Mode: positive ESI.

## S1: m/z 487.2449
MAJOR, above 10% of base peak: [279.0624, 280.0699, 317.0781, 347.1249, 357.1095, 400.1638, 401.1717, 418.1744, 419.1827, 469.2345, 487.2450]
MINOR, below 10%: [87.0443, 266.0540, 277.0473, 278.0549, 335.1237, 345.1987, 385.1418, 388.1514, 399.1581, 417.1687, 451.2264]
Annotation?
Losses from the precursor: H2O to 469.2345, C5H8 to 419.1827. Formula candidates: C29H36NaO5+ (score 0.39, explains 89%). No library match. Collision energy 27.5.

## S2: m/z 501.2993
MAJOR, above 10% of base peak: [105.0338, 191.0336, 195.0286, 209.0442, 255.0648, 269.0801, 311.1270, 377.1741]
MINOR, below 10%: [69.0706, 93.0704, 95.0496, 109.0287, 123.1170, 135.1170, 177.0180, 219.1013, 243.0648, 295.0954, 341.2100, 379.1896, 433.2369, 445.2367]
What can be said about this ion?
Formula candidates: C25H45N2O6S+ (score 0.55, explains 100%). If C25H45N2O6S+: fragments: 445.2367 C21H37N2O6S+, 433.2369 C20H37N2O6S+, 379.1896 C16H31N2O6S+, 377.1741 C16H29N2O6S+, 341.2100 C14H33N2O5S+, 311.1270 C11H23N2O6S+, 219.1013 C13H15O3+, 209.0442 C10H9O5+, 195.0286 C9H7O5+, 191.0336 C10H7O4+, 177.0180 C9H5O4+, 135.1170 C10H15+, 123.1170 C9H15+, 109.0287 C6H5O2+, 105.0338 C7H5O+, 95.0496 C6H7O+, 69.0706 C5H9+. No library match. Collision energy 27.5.

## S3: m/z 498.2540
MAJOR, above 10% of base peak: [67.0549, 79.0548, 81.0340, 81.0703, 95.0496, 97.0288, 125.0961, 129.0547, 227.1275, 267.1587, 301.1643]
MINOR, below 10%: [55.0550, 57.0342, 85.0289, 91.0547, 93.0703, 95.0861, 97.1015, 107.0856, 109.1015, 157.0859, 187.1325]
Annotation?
Ion C21H40NO12+, likely [M+NH4]+ of C21H36O12; structure open. Collision energy 27.5.
Peak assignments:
  m/z 301.1643 C15H25O6+
  m/z 267.1587 C15H23O4+
  m/z 227.1275 C12H19O4+
  m/z 187.1325 C10H19O3+
  m/z 157.0859 C8H13O3+
  m/z 129.0547 C6H9O3+
  m/z 125.0961 C8H13O+
  m/z 109.1015 C8H13+
  m/z 107.0856 C8H11+
  m/z 97.1015 C7H13+
  m/z 97.0288 C5H5O2+
  m/z 95.0861 C7H11+
  m/z 95.0496 C6H7O+
  m/z 93.0703 C7H9+
  m/z 91.0547 C7H7+
  m/z 85.0289 C4H5O2+
  m/z 81.0703 C6H9+
  m/z 81.0340 C5H5O+
  m/z 79.0548 C6H7+
  m/z 67.0549 C5H7+
  m/z 57.0342 C3H5O+
  m/z 55.0550 C4H7+

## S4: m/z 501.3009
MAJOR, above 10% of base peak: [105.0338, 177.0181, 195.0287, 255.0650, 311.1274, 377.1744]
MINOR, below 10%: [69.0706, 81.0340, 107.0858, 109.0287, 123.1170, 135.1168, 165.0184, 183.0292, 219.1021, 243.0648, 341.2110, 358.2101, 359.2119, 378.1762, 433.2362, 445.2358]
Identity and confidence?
Fragments with one fitting formula: 135.1168 C10H15+, 109.0287 C6H5O2+. No formula scored well. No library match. Collision energy 27.5.

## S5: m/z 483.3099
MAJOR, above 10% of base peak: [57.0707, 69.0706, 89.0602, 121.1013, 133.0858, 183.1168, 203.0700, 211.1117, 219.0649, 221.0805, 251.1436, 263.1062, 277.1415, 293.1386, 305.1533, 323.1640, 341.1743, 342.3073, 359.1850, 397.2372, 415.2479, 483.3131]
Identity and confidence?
Ion formula probably C30H43O5+. Collision energy 27.5.
Peak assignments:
  m/z 483.3131 C30H43O5+ (precursor)
  m/z 415.2479 C25H35O5+ loss of C5H8
  m/z 397.2372 C25H33O4+ loss of C5H10O
  m/z 359.1850 C21H27O5+
  m/z 341.1743 C21H25O4+
  m/z 323.1640 C21H23O3+
  m/z 293.1386 C16H21O5+
  m/z 263.1062 C18H15O2+
  m/z 251.1436 C18H19O+
  m/z 221.0805 C12H13O4+
  m/z 219.0649 C12H11O4+
  m/z 211.1117 C15H15O+
  m/z 203.0700 C12H11O3+
  m/z 183.1168 C14H15+
  m/z 121.1013 C9H13+
  m/z 69.0706 C5H9+
  m/z 57.0707 C4H9+

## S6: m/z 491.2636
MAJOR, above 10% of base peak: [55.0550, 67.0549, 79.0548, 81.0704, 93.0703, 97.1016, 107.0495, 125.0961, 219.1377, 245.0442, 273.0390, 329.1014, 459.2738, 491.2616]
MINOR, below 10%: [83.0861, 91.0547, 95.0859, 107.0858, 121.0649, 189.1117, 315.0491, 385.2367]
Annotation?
Fragments with one fitting formula: 125.0961 C8H13O+, 121.0649 C8H9O+, 107.0858 C8H11+, 107.0495 C7H7O+, 97.1016 C7H13+, 95.0859 C7H11+, 93.0703 C7H9+, 91.0547 C7H7+, 83.0861 C6H11+, 81.0704 C6H9+, 79.0548 C6H7+, 67.0549 C5H7+. No formula scored well. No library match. Collision energy 27.5.

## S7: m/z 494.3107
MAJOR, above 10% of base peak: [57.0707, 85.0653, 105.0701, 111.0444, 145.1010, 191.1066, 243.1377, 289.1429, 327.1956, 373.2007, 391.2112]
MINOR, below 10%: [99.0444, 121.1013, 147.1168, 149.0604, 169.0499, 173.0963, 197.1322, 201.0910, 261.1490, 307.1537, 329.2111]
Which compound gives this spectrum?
Ion C27H44NO7+, likely [M+NH4]+ of C27H40O7; structure open. Collision energy 27.5.
Possible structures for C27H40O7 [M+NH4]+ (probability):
  Chipericumin B, CCC(C)C(=O)C1=C2OC(C(C)(C)O)CC2(C)C(=O)C2(CC3C(CCC3(C)O)C(C)(O)C2)C1=O 10%
  not listed 90%
Peak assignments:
  m/z 391.2112 C22H31O6+
  m/z 307.1537 C17H23O5+
  m/z 289.1429 C17H21O4+
  m/z 261.1490 C16H21O3+
  m/z 243.1377 C16H19O2+
  m/z 201.0910 C13H13O2+
  m/z 191.1066 C12H15O2+
  m/z 145.1010 C11H13+
  m/z 111.0444 C6H7O2+
  m/z 105.0701 C8H9+
  m/z 85.0653 C5H9O+
  m/z 57.0707 C4H9+

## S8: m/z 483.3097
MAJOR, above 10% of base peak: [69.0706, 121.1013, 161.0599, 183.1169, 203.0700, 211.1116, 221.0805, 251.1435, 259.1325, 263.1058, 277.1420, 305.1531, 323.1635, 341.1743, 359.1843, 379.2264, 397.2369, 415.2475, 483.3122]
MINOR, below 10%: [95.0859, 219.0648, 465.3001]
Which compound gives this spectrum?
Ion formula probably C30H43O5+. Collision energy 27.5.
Peak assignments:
  m/z 483.3122 C30H43O5+ (precursor)
  m/z 465.3001 C30H41O4+ loss of H2O
  m/z 415.2475 C25H35O5+ loss of C5H8
  m/z 397.2369 C25H33O4+ loss of C5H10O
  m/z 379.2264 C25H31O3+
  m/z 359.1843 C21H27O5+
  m/z 341.1743 C21H25O4+
  m/z 323.1635 C21H23O3+
  m/z 259.1325 C16H19O3+
  m/z 251.1435 C18H19O+
  m/z 221.0805 C12H13O4+
  m/z 219.0648 C12H11O4+
  m/z 211.1116 C15H15O+
  m/z 203.0700 C12H11O3+
  m/z 183.1169 C14H15+
  m/z 161.0599 C10H9O2+
  m/z 121.1013 C9H13+
  m/z 95.0859 C7H11+
  m/z 69.0706 C5H9+

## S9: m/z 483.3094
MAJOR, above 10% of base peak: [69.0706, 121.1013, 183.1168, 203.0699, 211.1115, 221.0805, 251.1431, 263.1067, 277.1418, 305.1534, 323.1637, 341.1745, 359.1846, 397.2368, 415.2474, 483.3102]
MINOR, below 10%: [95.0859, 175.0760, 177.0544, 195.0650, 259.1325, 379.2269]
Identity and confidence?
Ion formula probably C30H43O5+. Collision energy 27.5.
Peak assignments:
  m/z 483.3102 C30H43O5+ (precursor)
  m/z 415.2474 C25H35O5+ loss of C5H8
  m/z 397.2368 C25H33O4+ loss of C5H10O
  m/z 379.2269 C25H31O3+
  m/z 359.1846 C21H27O5+
  m/z 341.1745 C21H25O4+
  m/z 323.1637 C21H23O3+
  m/z 263.1067 C18H15O2+
  m/z 259.1325 C16H19O3+
  m/z 251.1431 C18H19O+
  m/z 221.0805 C12H13O4+
  m/z 211.1115 C15H15O+
  m/z 203.0699 C12H11O3+
  m/z 195.0650 C10H11O4+
  m/z 183.1168 C14H15+
  m/z 177.0544 C10H9O3+
  m/z 175.0760 C11H11O2+
  m/z 121.1013 C9H13+
  m/z 95.0859 C7H11+
  m/z 69.0706 C5H9+

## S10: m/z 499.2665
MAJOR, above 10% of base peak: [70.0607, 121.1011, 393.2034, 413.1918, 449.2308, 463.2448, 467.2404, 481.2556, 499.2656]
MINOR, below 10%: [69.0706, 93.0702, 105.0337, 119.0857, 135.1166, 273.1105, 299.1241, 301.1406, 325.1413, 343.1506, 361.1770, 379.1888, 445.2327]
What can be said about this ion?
Ion formula probably C27H40NaO7+. Collision energy 27.5.
Peak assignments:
  m/z 499.2656 C27H40NaO7+ (precursor)
  m/z 481.2556 C27H38NaO6+ loss of H2O
  m/z 467.2404 C26H36NaO6+ loss of CH4O
  m/z 393.2034 C23H30NaO4+
  m/z 379.1888 C22H28NaO4+
  m/z 343.1506 C18H24NaO5+
  m/z 325.1413 C18H22NaO4+
  m/z 135.1166 C10H15+
  m/z 121.1011 C9H13+
  m/z 105.0337 C7H5O+
  m/z 93.0702 C7H9+
  m/z 69.0706 C5H9+

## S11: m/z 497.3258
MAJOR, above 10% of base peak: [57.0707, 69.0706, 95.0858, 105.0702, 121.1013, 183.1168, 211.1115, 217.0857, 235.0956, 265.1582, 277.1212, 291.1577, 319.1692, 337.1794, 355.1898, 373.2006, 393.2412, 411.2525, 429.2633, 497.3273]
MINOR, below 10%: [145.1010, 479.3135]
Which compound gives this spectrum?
Ion formula probably C31H45O5+. Collision energy 27.5.
Peak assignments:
  m/z 497.3273 C31H45O5+ (precursor)
  m/z 429.2633 C26H37O5+ loss of C5H8
  m/z 411.2525 C26H35O4+ loss of C5H10O
  m/z 373.2006 C22H29O5+
  m/z 355.1898 C22H27O4+
  m/z 337.1794 C22H25O3+
  m/z 265.1582 C19H21O+
  m/z 217.0857 C13H13O3+
  m/z 211.1115 C15H15O+
  m/z 183.1168 C14H15+
  m/z 145.1010 C11H13+
  m/z 121.1013 C9H13+
  m/z 105.0702 C8H9+
  m/z 95.0858 C7H11+
  m/z 69.0706 C5H9+
  m/z 57.0707 C4H9+

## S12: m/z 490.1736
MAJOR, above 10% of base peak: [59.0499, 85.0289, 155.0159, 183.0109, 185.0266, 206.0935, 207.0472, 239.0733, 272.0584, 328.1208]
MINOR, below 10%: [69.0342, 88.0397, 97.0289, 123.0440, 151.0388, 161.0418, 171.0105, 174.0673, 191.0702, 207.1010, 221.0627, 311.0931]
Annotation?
Losses from the precursor: C6H10O5 to 328.1208. Fragments with one fitting formula: 88.0397 C3H6NO2+, 85.0289 C4H5O2+. Formula candidates: C21H32NO10S+ (score 0.19, explains 90%). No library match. Collision energy 27.5.

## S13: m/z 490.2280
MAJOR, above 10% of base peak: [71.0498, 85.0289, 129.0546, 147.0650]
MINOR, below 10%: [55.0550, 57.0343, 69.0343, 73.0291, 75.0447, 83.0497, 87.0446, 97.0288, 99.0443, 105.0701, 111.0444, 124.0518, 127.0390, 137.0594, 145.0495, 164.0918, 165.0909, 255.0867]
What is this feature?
[M+NH4]+ of C22H32O11; a weak lead is Eugenol rutinoside, C=CCc1ccc(OC2OC(COC3OC(C)C(O)C(O)C3O)C(O)C(O)C2O)c(OC)c1 or something close to it. Collision energy 27.5.
Possible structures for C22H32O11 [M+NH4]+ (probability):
  Eugenol rutinoside, C=CCc1ccc(OC2OC(COC3OC(C)C(O)C(O)C3O)C(O)C(O)C2O)c(OC)c1 35%
  not listed 65%
Peak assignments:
  m/z 165.0909 C10H13O2+
  m/z 164.0918 C6H14NO4+
  m/z 147.0650 C6H11O4+
  m/z 129.0546 C6H9O3+
  m/z 111.0444 C6H7O2+
  m/z 85.0289 C4H5O2+
  m/z 83.0497 C5H7O+
  m/z 71.0498 C4H7O+
  m/z 57.0343 C3H5O+

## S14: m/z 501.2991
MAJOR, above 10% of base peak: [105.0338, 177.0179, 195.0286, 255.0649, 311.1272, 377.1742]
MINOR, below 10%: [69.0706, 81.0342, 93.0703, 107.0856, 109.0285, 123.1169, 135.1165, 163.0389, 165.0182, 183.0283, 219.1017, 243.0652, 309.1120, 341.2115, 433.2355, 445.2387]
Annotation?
Formula candidates: C25H45N2O6S+ (score 0.69, explains 100%). If C25H45N2O6S+: main product ions: 377.1742 C16H29N2O6S+, 311.1272 C11H23N2O6S+, 219.1017 C13H15O3+, 195.0286 C9H7O5+, 177.0179 C9H5O4+, 135.1165 C10H15+, 123.1169 C9H15+, 109.0285 C6H5O2+, 107.0856 C8H11+, 105.0338 C7H5O+. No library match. Collision energy 27.5.

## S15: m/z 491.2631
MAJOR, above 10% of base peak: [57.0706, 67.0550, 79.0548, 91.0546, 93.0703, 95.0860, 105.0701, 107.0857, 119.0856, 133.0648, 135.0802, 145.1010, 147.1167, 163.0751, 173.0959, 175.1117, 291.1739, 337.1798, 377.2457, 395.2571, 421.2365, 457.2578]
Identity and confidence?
Ion formula probably C27H39O8+. Collision energy 27.5.
Peak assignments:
  m/z 395.2571 C26H35O3+ loss of CH4O5
  m/z 175.1117 C12H15O+
  m/z 173.0959 C12H13O+
  m/z 163.0751 C10H11O2+
  m/z 147.1167 C11H15+
  m/z 145.1010 C11H13+
  m/z 135.0802 C9H11O+
  m/z 133.0648 C9H9O+
  m/z 119.0856 C9H11+
  m/z 107.0857 C8H11+
  m/z 105.0701 C8H9+
  m/z 95.0860 C7H11+
  m/z 93.0703 C7H9+
  m/z 91.0546 C7H7+
  m/z 79.0548 C6H7+
  m/z 67.0550 C5H7+
  m/z 57.0706 C4H9+

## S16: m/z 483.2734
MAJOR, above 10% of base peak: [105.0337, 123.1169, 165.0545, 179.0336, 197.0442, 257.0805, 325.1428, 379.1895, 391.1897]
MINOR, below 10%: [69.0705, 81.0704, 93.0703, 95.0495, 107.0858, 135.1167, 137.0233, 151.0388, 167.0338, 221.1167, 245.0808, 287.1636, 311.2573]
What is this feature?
Ion C29H39O6+, likely [M+H]+ of C29H38O6; structure open. Collision energy 27.5.
Peak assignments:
  m/z 379.1895 C24H27O4+
  m/z 325.1428 C20H21O4+
  m/z 287.1636 C18H23O3+
  m/z 257.0805 C15H13O4+
  m/z 245.0808 C14H13O4+
  m/z 221.1167 C13H17O3+
  m/z 197.0442 C9H9O5+
  m/z 179.0336 C9H7O4+
  m/z 165.0545 C9H9O3+
  m/z 151.0388 C8H7O3+
  m/z 135.1167 C10H15+
  m/z 123.1169 C9H15+
  m/z 107.0858 C8H11+
  m/z 105.0337 C7H5O+
  m/z 95.0495 C6H7O+
  m/z 93.0703 C7H9+
  m/z 69.0705 C5H9+

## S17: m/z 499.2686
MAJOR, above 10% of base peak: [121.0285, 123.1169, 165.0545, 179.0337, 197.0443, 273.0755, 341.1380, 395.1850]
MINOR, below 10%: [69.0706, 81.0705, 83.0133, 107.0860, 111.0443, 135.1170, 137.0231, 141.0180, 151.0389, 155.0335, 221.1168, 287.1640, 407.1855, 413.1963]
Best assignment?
Ion C29H39O7+, likely [M+H]+ of C29H38O7; structure open. Class: Benzene and substituted derivatives. Collision energy 27.5.
Peak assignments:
  m/z 413.1963 C24H29O6+ loss of C5H10O
  m/z 395.1850 C24H27O5+
  m/z 341.1380 C20H21O5+
  m/z 287.1640 C18H23O3+
  m/z 273.0755 C15H13O5+
  m/z 221.1168 C13H17O3+
  m/z 197.0443 C9H9O5+
  m/z 179.0337 C9H7O4+
  m/z 165.0545 C9H9O3+
  m/z 151.0389 C8H7O3+
  m/z 135.1170 C10H15+
  m/z 123.1169 C9H15+
  m/z 121.0285 C7H5O2+
  m/z 69.0706 C5H9+

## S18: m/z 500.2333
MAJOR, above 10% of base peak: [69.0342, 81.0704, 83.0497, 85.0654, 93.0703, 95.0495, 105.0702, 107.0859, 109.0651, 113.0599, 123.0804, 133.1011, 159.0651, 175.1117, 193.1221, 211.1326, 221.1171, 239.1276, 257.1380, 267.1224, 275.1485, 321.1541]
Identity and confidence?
Ion formula probably C20H38NO13+. Collision energy 27.5.
Peak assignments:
  m/z 321.1541 C14H25O8+
  m/z 275.1485 C13H23O6+
  m/z 267.1224 C14H19O5+
  m/z 257.1380 C13H21O5+
  m/z 239.1276 C13H19O4+
  m/z 221.1171 C13H17O3+
  m/z 211.1326 C12H19O3+
  m/z 193.1221 C12H17O2+
  m/z 175.1117 C12H15O+
  m/z 159.0651 C7H11O4+
  m/z 133.1011 C10H13+
  m/z 123.0804 C8H11O+
  m/z 113.0599 C6H9O2+
  m/z 109.0651 C7H9O+
  m/z 107.0859 C8H11+
  m/z 105.0702 C8H9+
  m/z 95.0495 C6H7O+
  m/z 93.0703 C7H9+
  m/z 85.0654 C5H9O+
  m/z 83.0497 C5H7O+
  m/z 81.0704 C6H9+
  m/z 69.0342 C4H5O+

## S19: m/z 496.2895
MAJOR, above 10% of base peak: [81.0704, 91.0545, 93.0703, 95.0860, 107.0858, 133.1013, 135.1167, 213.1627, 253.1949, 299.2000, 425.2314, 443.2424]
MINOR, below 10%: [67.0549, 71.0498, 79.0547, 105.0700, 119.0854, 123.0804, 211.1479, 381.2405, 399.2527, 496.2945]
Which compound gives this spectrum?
Ion formula probably C26H42NO8+. Collision energy 27.5.
Peak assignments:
  m/z 496.2945 C26H42NO8+ (precursor)
  m/z 443.2424 C26H35O6+ loss of 2 H2O + NH3
  m/z 425.2314 C26H33O5+ loss of H9NO3
  m/z 399.2527 C25H35O4+ loss of CH7NO4
  m/z 299.2000 C20H27O2+
  m/z 253.1949 C19H25+
  m/z 211.1479 C16H19+
  m/z 135.1167 C10H15+
  m/z 133.1013 C10H13+
  m/z 123.0804 C8H11O+
  m/z 119.0854 C9H11+
  m/z 107.0858 C8H11+
  m/z 105.0700 C8H9+
  m/z 95.0860 C7H11+
  m/z 93.0703 C7H9+
  m/z 91.0545 C7H7+
  m/z 81.0704 C6H9+
  m/z 79.0547 C6H7+
  m/z 71.0498 C4H7O+
  m/z 67.0549 C5H7+

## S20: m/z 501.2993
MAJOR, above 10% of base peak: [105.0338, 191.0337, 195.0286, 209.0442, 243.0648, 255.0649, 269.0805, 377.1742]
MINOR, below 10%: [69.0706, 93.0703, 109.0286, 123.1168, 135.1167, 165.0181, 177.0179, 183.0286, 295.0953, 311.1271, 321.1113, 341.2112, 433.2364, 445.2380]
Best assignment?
Formula candidates: C25H45N2O6S+ (score 0.55, explains 100%). If C25H45N2O6S+: main product ions: 433.2364 C20H37N2O6S+, 377.1742 C16H29N2O6S+, 321.1113 C12H21N2O6S+, 311.1271 C11H23N2O6S+, 209.0442 C10H9O5+, 195.0286 C9H7O5+, 191.0337 C10H7O4+, 177.0179 C9H5O4+, 165.0181 C8H5O4+, 135.1167 C10H15+, 123.1168 C9H15+, 109.0286 C6H5O2+, 105.0338 C7H5O+, 93.0703 C7H9+, 69.0706 C5H9+. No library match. Collision energy 27.5.

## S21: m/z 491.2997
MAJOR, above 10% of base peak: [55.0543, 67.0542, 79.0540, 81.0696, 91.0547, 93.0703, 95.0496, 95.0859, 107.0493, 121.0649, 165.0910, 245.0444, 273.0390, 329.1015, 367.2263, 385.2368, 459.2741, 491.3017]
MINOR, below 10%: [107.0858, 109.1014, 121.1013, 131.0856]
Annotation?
Losses from the precursor: CH4O to 459.2741. Fragments with one fitting formula: 131.0856 C10H11+, 121.1013 C9H13+, 121.0649 C8H9O+, 109.1014 C8H13+, 107.0858 C8H11+, 107.0493 C7H7O+, 95.0859 C7H11+, 95.0496 C6H7O+, 93.0703 C7H9+, 91.0547 C7H7+, 81.0696 C6H9+, 79.0540 C6H7+, 67.0542 C5H7+, 55.0543 C4H7+. No formula scored well. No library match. Collision energy 27.5.

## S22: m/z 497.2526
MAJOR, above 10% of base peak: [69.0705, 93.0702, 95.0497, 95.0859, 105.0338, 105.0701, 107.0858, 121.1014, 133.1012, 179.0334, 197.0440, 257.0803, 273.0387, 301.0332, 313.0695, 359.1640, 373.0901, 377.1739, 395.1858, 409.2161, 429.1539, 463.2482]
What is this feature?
Ion formula probably C29H37O7+. Collision energy 27.5.
Peak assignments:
  m/z 395.1858 C24H27O5+
  m/z 377.1739 C24H25O4+
  m/z 273.0387 C14H9O6+
  m/z 257.0803 C15H13O4+
  m/z 197.0440 C9H9O5+
  m/z 179.0334 C9H7O4+
  m/z 133.1012 C10H13+
  m/z 121.1014 C9H13+
  m/z 107.0858 C8H11+
  m/z 105.0701 C8H9+
  m/z 105.0338 C7H5O+
  m/z 95.0859 C7H11+
  m/z 95.0497 C6H7O+
  m/z 93.0702 C7H9+
  m/z 69.0705 C5H9+

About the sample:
Species named by the depositors: Hypericum longistylum
Instrument: Q Exactive
Dataset: Reference metabolome of Hypericum longistylum, several tissues, redundant spectra removed
